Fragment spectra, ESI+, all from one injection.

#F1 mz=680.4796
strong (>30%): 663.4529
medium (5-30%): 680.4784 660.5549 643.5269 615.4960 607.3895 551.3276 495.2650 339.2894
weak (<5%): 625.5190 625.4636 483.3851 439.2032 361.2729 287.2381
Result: Tentatively Tris(2,4-di-tert-butylphenyl)phosphate, CC(C)(C)c1ccc(OP(=O)(Oc2ccc(C(C)(C)C)cc2C(C)(C)C)Oc2ccc(C(C)(C)C)cc2C(C)(C)C)c(C(C)(C)C)c1 (C42H63O4P, [M+NH4]+). Class: Organic phosphoric acids and derivatives. RT 7.6 min.
Candidates for C42H63O4P [M+NH4]+, with the chance of each: Tris(2,4-di-tert-butylphenyl)phosphate, CC(C)(C)c1ccc(OP(=O)(Oc2ccc(C(C)(C)C)cc2C(C)(C)C)Oc2ccc(C(C)(C)C)cc2C(C)(C)C)c(C(C)(C)C)c1: 0.70; tris(3,5-ditert-butylphenyl) phosphate, CC(C)(C)c1cc(OP(=O)(Oc2cc(C(C)(C)C)cc(C(C)(C)C)c2)Oc2cc(C(C)(C)C)cc(C(C)(C)C)c2)cc(C(C)(C)C)c1: 0.04; something else: 0.26

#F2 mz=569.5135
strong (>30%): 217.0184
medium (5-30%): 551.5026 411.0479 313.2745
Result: The ion is C35H69O5+. Much of the strong signal is not assigned to this ion. RT 7.9 min.

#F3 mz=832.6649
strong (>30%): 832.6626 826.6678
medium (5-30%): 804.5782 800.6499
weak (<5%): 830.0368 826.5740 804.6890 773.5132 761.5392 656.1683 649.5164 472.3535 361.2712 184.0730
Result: Ion formula probably C48H91NNaO8+. Another ion of the same compound would help confirm this. RT 7.9 min.

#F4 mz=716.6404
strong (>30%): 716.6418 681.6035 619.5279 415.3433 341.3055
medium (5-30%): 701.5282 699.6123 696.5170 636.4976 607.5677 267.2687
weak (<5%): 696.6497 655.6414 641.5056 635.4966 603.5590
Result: [M+NH4]+ of C42H82O7; a weak lead is CCCCCCCCCCCCCCCCCC(=O)OCC(O)COCC(CO)OC(=O)CCCCCCCCCCCCCCCCC or something close to it. Class: Glycerolipids. RT 8.4 min.
Candidates for C42H82O7 [M+NH4]+, with the chance of each: CCCCCCCCCCCCCCCCCC(=O)OCC(COCC(O)CO)OC(=O)CCCCCCCCCCCCCCCCC: 0.08; CC(C)CCCCCCCCCCCCCCC(=O)OCC(COCC(O)CO)OC(=O)CCCCCCCCCCCCCCC(C)C: 0.06; CCCCCCCCCCCCCCCCCC(=O)OCC(COC(=O)CCCCCCCCCCCCCCCCC)OCC(O)CO (in silico): 0.04; CCCCCCCCCCCCCCCCCC(=O)OCC(O)COCC(CO)OC(=O)CCCCCCCCCCCCCCCCC: 0.03; CCCCCCCCCCCCCCCCCC(=O)OCC(O)COCC(O)COC(=O)CCCCCCCCCCCCCCCCC: 0.03; something else: 0.76

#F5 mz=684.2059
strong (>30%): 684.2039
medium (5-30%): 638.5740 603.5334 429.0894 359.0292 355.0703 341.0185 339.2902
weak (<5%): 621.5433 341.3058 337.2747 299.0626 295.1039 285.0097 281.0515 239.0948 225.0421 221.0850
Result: Reads as siloxane background ion. A better scan would help confirm this. RT 8.1 min.

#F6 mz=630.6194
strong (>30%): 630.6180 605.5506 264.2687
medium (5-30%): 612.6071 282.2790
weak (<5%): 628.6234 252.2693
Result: The ion is C42H80NO2+. RT 8.4 min.

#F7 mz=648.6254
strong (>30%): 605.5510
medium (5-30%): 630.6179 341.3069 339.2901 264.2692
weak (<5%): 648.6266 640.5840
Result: Ion formula probably C42H82NO3+. Much of the strong signal is not assigned to this ion. RT 8.5 min.

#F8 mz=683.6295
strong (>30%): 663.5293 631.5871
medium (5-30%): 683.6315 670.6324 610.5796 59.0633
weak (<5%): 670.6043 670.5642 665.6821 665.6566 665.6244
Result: Reads as inorganic or metal-containing ion. RT 8.8 min.

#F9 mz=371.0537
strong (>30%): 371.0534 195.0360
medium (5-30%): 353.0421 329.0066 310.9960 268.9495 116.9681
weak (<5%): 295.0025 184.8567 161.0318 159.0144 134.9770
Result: Reads as metal adduct ion. RT 7.3 min.

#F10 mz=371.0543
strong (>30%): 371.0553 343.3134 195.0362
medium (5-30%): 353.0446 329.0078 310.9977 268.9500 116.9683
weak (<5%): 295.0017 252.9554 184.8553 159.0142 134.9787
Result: Reads as metal adduct ion. RT 8.8 min.

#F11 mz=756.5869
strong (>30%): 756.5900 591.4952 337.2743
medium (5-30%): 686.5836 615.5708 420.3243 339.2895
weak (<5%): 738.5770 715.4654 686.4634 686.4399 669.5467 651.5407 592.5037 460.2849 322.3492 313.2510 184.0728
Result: Ion formula probably C43H83NO7P+. RT 7.9 min.

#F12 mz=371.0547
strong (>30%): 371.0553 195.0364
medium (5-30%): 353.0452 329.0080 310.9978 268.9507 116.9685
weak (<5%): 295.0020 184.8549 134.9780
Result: Reads as metal adduct ion. RT 8.4 min.

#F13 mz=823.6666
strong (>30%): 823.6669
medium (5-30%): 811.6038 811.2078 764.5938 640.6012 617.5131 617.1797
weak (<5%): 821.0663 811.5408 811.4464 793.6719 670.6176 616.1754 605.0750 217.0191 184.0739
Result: The ion is C46H93N2NaO6P+. A better scan would help confirm this. RT 8.0 min.

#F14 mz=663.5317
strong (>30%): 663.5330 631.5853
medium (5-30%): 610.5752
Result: Ion formula probably C39H76KO5+. Another ion of the same compound would help confirm this. Much of the strong signal is not assigned to this ion. RT 8.8 min.

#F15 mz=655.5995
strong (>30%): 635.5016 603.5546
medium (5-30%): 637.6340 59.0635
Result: Ion formula probably C42H80NaO3+. Another ion of the same compound would help confirm this. Much of the strong signal is not assigned to this ion. RT 8.4 min.

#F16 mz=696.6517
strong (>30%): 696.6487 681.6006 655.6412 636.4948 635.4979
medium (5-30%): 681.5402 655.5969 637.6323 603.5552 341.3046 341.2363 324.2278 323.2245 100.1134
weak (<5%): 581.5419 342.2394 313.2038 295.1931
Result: Ion formula probably C43H86NO5+. RT 8.4 min.

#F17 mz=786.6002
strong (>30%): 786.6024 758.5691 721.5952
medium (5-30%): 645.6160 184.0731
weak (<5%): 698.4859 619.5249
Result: Ion formula probably C44H85NO8P+. RT 8.4 min.

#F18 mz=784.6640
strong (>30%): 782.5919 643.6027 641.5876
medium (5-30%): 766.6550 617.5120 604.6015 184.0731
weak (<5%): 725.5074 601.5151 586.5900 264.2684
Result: The ion is C46H90NO8+. RT 7.9 min.

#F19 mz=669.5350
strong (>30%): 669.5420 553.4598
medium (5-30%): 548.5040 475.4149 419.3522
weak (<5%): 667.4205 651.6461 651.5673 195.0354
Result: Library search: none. Tentative formulas, best first: C38H74N2O5P+, score 0.08. RT 8.2 min.

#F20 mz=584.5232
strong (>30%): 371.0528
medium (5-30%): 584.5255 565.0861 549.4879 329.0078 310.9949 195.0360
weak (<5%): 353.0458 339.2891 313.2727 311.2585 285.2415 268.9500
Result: Ion formula probably C35H70NO5+. A better scan would help confirm this. Much of the strong signal is not assigned to this ion. RT 7.5 min.

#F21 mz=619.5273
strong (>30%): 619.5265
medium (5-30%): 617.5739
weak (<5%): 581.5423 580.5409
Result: The ion is C37H72NaO5+. Another ion of the same compound would help confirm this. RT 8.4 min.

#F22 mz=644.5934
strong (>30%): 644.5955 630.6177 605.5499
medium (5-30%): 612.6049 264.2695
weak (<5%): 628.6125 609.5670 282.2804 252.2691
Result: Ion formula probably C40H79NNaO3+. A better scan would help confirm this. RT 8.5 min.

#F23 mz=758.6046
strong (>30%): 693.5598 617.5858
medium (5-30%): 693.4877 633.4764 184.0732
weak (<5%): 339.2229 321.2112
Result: Ion formula probably C43H85NO7P+. A better scan would help confirm this. RT 8.0 min.

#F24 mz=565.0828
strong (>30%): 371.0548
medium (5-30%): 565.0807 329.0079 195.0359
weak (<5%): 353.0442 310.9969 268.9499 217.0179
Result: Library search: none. Tentative formulas, best first: C16H27N2O16P2+, score 0.21. RT 7.4 min.

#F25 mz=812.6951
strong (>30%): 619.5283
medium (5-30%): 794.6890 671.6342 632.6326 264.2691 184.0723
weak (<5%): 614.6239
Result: Ion formula probably C48H94NO8+. RT 8.4 min.

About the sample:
Sample origin: Mus musculus
Study design: Agouti mouse dams were fed control, Mediterranean or western diets before and during pregnancy and lactation. Plasma lipidomics of offspring at about 10 months of age tests whether prenatal diet changes lipid composition and metabolic risk.
This injection: material: plasma; time: 10.4 months of age; treatment: control diet (maternal); method: QTOF positive mode
Project: Metabolomics Workbench ST000779 - GNPS - Lipidomics pilot project for mice exposure to bisphenol A and high fat diets
Keywords: Metabolomics Workbench, ST000779, MS analysis
Repository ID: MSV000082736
